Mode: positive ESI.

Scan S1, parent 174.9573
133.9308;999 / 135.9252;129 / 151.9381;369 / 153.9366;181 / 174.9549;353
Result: Likely inorganic or metal-containing ion. (p = 0.80). Retention time: 575 s.

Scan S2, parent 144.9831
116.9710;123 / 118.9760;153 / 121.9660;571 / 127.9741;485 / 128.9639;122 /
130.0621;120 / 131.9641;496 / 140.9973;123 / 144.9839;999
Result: Best ion formula, uncertain: C5H2N2NaS+. Some main peaks are unassigned, so the spectrum may be mixed. Retention time: 584 s.

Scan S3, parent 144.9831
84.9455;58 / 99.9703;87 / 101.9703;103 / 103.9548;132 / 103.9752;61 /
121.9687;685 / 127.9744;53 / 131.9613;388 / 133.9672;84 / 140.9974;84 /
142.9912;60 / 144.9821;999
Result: Reads as iron adduct ion (FeC3H7NO2+). (p = 0.95). Retention time: 585 s.

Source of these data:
Source: Homo sapiens
Acquired on: maXis
Preparation in this study: Skin swab extracts analysed by LC-MS/MS on a maXis qTOF instrument.
Material: skin swab extract
Dataset: skin swabs
Tags: skin swabs, lesions
